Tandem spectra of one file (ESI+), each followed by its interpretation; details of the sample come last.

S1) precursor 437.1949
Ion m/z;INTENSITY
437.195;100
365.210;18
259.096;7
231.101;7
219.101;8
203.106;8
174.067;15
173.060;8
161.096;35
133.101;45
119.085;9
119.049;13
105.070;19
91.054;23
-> Tentative formulas, best first: C26H29O6+ 0.88. If C26H29O6+: fragments: 365.210 C24H29O3+, 259.096 C15H15O4+, 231.101 C14H15O3+, 219.101 C13H15O3+, 203.106 C13H15O2+, 173.060 C11H9O2+, 161.096 C11H13O+, 133.101 C10H13+, 119.085 C9H11+, 119.049 C8H7O+, 105.070 C8H9+, 91.054 C7H7+. Observed at 280 s.

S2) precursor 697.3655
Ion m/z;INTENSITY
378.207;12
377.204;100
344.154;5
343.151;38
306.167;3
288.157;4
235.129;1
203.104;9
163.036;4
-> Tentative formulas, best first: C36H54N2NaO10+ 0.34. Observed at 271 s.

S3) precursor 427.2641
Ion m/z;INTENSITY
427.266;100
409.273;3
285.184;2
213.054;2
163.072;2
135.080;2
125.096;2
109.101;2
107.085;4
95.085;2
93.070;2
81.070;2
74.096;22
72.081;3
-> Best ion formula, uncertain: C21H40NaO7+. This ion alone may not settle the call. Observed at 272 s.

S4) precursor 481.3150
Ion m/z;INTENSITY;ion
481.315;49;C27H45O7+ (precursor)
463.304;54;C27H43O6+
445.294;39;C27H41O5+
427.283;12;C27H39O4+
305.210;70;C19H29O3+
303.195;100;C19H27O3+
287.200;61;C19H27O2+
285.184;44;
269.189;15;
177.088;21;
173.132;16;C13H17+
145.101;14;C11H13+
113.059;18;C6H9O2+
85.065;26;C5H9O+
-> C27H45O7+; most likely C27H44O7 as [M+H]+. No structure assigned. Confidence 0.76. Observed at 272 s.

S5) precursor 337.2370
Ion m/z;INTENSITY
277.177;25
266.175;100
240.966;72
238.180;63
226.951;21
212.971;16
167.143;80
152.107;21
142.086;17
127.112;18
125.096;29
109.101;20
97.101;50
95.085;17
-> The ion is C20H33O4+. Observed at 269 s.

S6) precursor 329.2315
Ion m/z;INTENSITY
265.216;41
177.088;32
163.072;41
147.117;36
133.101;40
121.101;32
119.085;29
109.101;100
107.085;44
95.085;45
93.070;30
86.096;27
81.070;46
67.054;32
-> Mass differences fit CH2O2 + H2O to 265.216. By mass alone: 147.117 C11H15+, 133.101 C10H13+, 119.085 C9H11+, 109.101 C8H13+, 107.085 C8H11+, 95.085 C7H11+, 93.070 C7H9+, 86.096 C5H12N+, 81.070 C6H9+, 67.054 C5H7+. Commonly read as 86.096 (leucine or isoleucine immonium), though other structures fit. Observed at 274 s.

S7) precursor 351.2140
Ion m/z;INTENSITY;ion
351.213;100;C18H32NaO5+ (precursor)
259.205;22;C18H27O+
241.195;12;
217.195;8;C16H25+
175.148;9;C13H19+
147.116;8;C11H15+
133.101;9;C10H13+
131.085;7;C10H11+
121.101;9;
119.085;9;C9H11+
109.101;9;C8H13+
95.085;18;C7H11+
93.070;8;C7H9+
81.070;8;C6H9+
-> C18H32NaO5+; most likely C18H32O5 as [M+Na]+. No structure assigned. Confidence 0.84. Observed at 274 s.

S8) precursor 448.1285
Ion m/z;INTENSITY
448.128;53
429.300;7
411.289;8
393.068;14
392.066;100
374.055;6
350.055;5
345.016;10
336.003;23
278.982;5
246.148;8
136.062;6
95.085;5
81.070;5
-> Reads as metal adduct ion. Confidence 0.50. Observed at 273 s.

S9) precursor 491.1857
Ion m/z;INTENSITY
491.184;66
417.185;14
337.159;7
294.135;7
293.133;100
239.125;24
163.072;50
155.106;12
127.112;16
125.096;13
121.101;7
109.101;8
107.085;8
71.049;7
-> Mass differences fit C2H2O3 to 417.185. By mass alone: 155.106 C9H15O2+, 127.112 C8H15O+, 125.096 C8H13O+, 109.101 C8H13+, 107.085 C8H11+, 71.049 C4H7O+. Observed at 275 s.

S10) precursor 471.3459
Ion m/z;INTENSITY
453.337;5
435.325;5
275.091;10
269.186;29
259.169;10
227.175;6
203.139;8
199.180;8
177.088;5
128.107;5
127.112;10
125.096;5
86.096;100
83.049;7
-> By mass alone: 127.112 C8H15O+, 125.096 C8H13O+, 86.096 C5H12N+, 83.049 C5H7O+. Commonly read as 86.096 (leucine or isoleucine immonium), though other structures fit. Observed at 277 s.

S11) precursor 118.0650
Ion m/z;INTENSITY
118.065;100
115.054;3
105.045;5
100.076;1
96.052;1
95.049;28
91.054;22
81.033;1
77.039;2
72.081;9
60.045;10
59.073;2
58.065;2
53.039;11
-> The ion is C8H8N+. This scan alone may not settle the call. Observed at 277 s.

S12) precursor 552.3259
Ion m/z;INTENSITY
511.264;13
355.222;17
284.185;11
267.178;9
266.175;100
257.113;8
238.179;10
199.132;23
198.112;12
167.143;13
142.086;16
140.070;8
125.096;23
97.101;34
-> By mass alone: 167.143 C11H19O+, 142.086 C7H12NO2+, 140.070 C7H10NO2+, 125.096 C8H13O+, 97.101 C7H13+. Tentative formulas, best first: C28H46N3O8+ 0.08. Observed at 272 s.

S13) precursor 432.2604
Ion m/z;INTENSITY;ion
415.233;100;C22H31N4O4+
415.059;79;
387.064;23;
376.048;68;
369.053;48;
358.037;87;
312.170;81;C18H22N3O2+
302.149;35;C16H20N3O3+
256.180;20;C16H22N3+
238.154;22;C12H20N3O2+
199.144;35;C10H19N2O2+
171.149;29;C9H19N2O+
95.085;20;C7H11+
58.065;79;C3H8N+
-> Tentatively Tentoxin, CC(C)CC1NC(=O)C(C)N(C)C(=O)CNC(=O)C(=Cc2ccccc2)N(C)C1=O or a related isomer (C22H30N4O4, [M+NH4]+). Confidence 0.63. Observed at 275 s.
Chance of each structure for C22H30N4O4 [M+NH4]+: Tentoxin, CC(C)CC1NC(=O)C(C)N(C)C(=O)CNC(=O)C(=Cc2ccccc2)N(C)C1=O: 63%; none of these: 37%

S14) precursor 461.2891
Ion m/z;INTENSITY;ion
461.290;100;C27H41O6+ (precursor)
444.281;18;
443.278;82;C27H39O5+
426.271;16;
425.267;91;C27H37O4+
415.233;17;
407.257;34;C27H35O3+
301.180;14;C19H25O3+
283.169;28;C19H23O2+
265.158;14;
123.080;15;C8H11O+
113.060;15;C6H9O2+
85.065;21;C5H9O+
58.065;14;
-> C27H41O6+; most likely C27H40O6 as [M+H]+. No structure assigned. Confidence 0.75. Observed at 275 s.

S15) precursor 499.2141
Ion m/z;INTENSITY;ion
405.151;53;
391.135;42;
375.140;11;
373.125;10;
361.125;30;
343.114;13;
331.114;11;
329.099;72;
299.088;17;
207.099;46;C10H16NaO3+
199.133;29;C11H19O3+
177.088;100;C9H14NaO2+
163.072;72;C8H12NaO2+
109.028;17;C6H5O2+
-> C22H36NaO11+; most likely C22H36O11 as [M+Na]+. No structure assigned. This ion alone may not settle the call. Confidence 0.82. Observed at 270 s.

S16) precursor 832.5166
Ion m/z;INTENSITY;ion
832.516;14;C42H70N7O10+ (precursor)
687.441;19;C36H59N6O7+
411.296;19;
340.259;14;C18H34N3O3+
298.212;38;C15H28N3O3+
253.191;16;C14H25N2O2+
249.159;14;C14H21N2O2+
227.175;67;C12H23N2O2+
199.180;46;C11H23N2O+
185.128;34;C9H17N2O2+
157.133;13;C8H17N2O+
136.076;41;C8H10NO+
128.070;34;C6H10NO2+
86.096;100;C5H12N+
-> Best ion formula, uncertain: C42H70N7O10+. Confidence 0.56. Observed at 280 s.

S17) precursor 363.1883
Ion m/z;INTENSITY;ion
363.188;100;C17H28N2NaO5+ (precursor)
345.203;1;
344.192;1;
326.182;1;
293.155;2;
292.151;20;C14H23NNaO4+
195.038;2;C6H8N2NaO4+
159.116;1;C12H15+
125.096;1;C8H13O+
123.044;1;C7H7O2+
119.085;1;C9H11+
107.085;1;C8H11+
95.085;2;C7H11+
81.070;1;C6H9+
-> C17H28N2NaO5+; most likely C17H28N2O5 as [M+Na]+. No structure assigned. Likely class: Carboxylic acids and derivatives. Confidence 0.86. Observed at 279 s.
Chance of each structure for C17H28N2O5 [M+Na]+: CCCCCCC=CC=C(CCCC(=O)NC(C)C(=O)O)[N+](=O)[O-] (in silico): 14%; CC(NC(=O)C(N)CC(=O)OC1C2(C)CCC(C2)C1(C)C)C(=O)O: 3%; none of these: 83%

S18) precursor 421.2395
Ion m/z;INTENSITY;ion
377.213;2;
359.203;3;
329.192;6;C13H25N6O4+
301.161;5;C11H21N6O4+
284.154;5;
283.151;51;
277.216;2;
253.140;7;
208.102;5;
207.099;95;C8H11N6O+
193.120;2;
178.092;5;
177.088;100;C7H9N6+
81.070;2;
-> [M+H]+ of C16H32N6O7, probably COCOCN(COC)c1nc(N(COC)COC)nc(N(COC)COC)n1. Likely class: Organonitrogen compounds. Confidence 0.76. Observed at 271 s.
Chance of each structure for C16H32N6O7 [M+H]+: COCOCN(COC)c1nc(N(COC)COC)nc(N(COC)COC)n1: 76%; none of these: 24%

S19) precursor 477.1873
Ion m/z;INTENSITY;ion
477.187;100;C26H30NaO7+ (precursor)
459.268;9;
444.253;1;
441.258;5;
433.152;2;
423.249;2;
325.068;6;C16H14NaO6+
299.164;1;C19H23O3+
299.089;2;C15H16NaO5+
121.101;1;
99.080;3;C6H11O+
95.085;2;C7H11+
85.065;2;C5H9O+
81.070;1;C6H9+
-> Best ion formula, uncertain: C26H30NaO7+. This ion alone may not settle the call. Confidence 0.54. Observed at 272 s.

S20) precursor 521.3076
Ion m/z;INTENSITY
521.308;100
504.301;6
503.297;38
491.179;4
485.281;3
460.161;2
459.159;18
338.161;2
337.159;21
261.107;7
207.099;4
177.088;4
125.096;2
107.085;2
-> Best ion formula, uncertain: C27H46NaO8+. Observed at 276 s.

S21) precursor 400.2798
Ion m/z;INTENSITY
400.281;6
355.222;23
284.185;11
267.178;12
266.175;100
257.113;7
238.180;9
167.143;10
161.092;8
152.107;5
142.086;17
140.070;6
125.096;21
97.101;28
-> Mass differences fit C2H7N to 355.222. Tentative formulas, best first: C20H38N3O5+ 0.60. Top candidate: [M+H]+ of C20H37N3O5. If C20H38N3O5+: fragment formulas: 355.222 C18H31N2O5+, 284.185 C15H26NO4+, 266.175 C15H24NO3+, 257.113 C11H17N2O5+, 238.180 C14H24NO2+, 167.143 C11H19O+, 161.092 C6H13N2O3+, 152.107 C9H14NO+, 142.086 C7H12NO2+, 140.070 C7H10NO2+, 125.096 C8H13O+, 97.101 C7H13+. Observed at 270 s.

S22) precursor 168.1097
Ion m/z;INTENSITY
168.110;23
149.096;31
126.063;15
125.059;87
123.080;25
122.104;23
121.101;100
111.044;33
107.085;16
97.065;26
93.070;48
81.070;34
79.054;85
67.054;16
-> C10H15O2+; most likely C10H14O2 as [M+H]+. No structure assigned. What was isolated is the M+1 isotope of that ion. Confidence 0.73. Observed at 281 s.

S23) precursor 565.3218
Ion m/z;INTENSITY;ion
548.381;12;
547.374;80;
546.348;11;
476.274;32;C25H38N3O6+
448.280;25;C24H38N3O5+
363.195;12;
336.199;10;
335.196;100;C18H27N2O4+
317.185;54;C18H25N2O3+
219.101;17;C13H15O3+
182.154;24;C11H20NO+
154.050;15;C7H8NO3+
136.039;22;C7H6NO2+
86.096;67;C5H12N+
-> C28H45N4O8+; most likely C28H44N4O8 as [M+H]+. No structure assigned. Confidence 0.78. Observed at 274 s.

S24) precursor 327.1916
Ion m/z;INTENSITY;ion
327.193;30;C16H27N2O5+ (precursor)
256.154;29;C13H22NO4+
238.143;100;C13H20NO3+
210.149;48;C12H20NO2+
197.092;70;C9H13N2O3+
181.122;36;C11H17O2+
149.132;61;C11H17+
128.070;32;C6H10NO2+
111.080;79;C7H11O+
95.085;21;C7H11+
90.055;23;C3H8NO2+
83.085;81;C6H11+
81.070;22;C6H9+
55.054;24;C4H7+
-> Best ion formula, uncertain: C16H27N2O5+. This ion alone may not settle the call. Confidence 0.71. Observed at 269 s.

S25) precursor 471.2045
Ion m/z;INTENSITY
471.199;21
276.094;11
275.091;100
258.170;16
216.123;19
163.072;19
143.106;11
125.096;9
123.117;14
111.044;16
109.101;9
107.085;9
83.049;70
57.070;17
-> By mass alone: 143.106 C8H15O2+, 125.096 C8H13O+, 123.117 C9H15+, 111.044 C6H7O2+, 109.101 C8H13+, 107.085 C8H11+, 83.049 C5H7O+, 57.070 C4H9+. Observed at 271 s.

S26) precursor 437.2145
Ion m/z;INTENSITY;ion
437.214;100;C22H30N4NaO4+ (precursor)
401.194;8;
375.250;3;
361.125;12;
331.114;5;
329.098;10;
301.104;2;
299.088;3;
255.099;3;C14H16NaO3+
211.084;3;C11H12N2NaO+
207.099;3;C10H16NaO3+
177.088;14;C9H14NaO2+
163.072;32;C8H12NaO2+
109.028;6;C6H5O2+
-> Likely Tentoxin, CC(C)CC1NC(=O)C(C)N(C)C(=O)CNC(=O)C(=Cc2ccccc2)N(C)C1=O or a close isomer (C22H30N4O4, [M+Na]+). This scan alone may not settle the call. Confidence 0.75. Observed at 273 s.
Chance of each structure for C22H30N4O4 [M+Na]+: Tentoxin, CC(C)CC1NC(=O)C(C)N(C)C(=O)CNC(=O)C(=Cc2ccccc2)N(C)C1=O: 75%; none of these: 25%

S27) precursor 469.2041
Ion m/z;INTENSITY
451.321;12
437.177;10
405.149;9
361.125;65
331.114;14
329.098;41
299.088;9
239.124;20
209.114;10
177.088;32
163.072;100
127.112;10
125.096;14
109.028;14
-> By mass alone: 127.112 C8H15O+, 125.096 C8H13O+, 109.028 C6H5O2+. Observed at 275 s.

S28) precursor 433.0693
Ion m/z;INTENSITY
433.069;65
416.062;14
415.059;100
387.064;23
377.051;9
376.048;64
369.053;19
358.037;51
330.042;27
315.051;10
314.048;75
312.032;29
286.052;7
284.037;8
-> Likely iron adduct ion: FeC18H21N2O7+. Confidence 0.57. Observed at 268 s.

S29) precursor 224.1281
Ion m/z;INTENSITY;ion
184.105;6;
183.101;100;C10H15O3+
165.091;10;C10H13O2+
142.058;4;
141.054;94;C7H9O3+
123.044;7;C7H7O2+
55.018;1;
-> Best ion formula, uncertain: C12H18NO3+. This ion alone may not settle the call. Confidence 0.80. Observed at 281 s.

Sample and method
Species: Alternaria
MS platform: Q Exactive
Preparation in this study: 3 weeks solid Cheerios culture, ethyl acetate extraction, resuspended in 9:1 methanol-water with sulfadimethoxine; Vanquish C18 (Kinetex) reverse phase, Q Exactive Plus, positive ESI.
Time: 3 weeks
Extract: ethyl acetate
Material: fungal culture extract
Method: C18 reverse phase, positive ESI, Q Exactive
Title: Chemical and Genetic Fungal Diversity
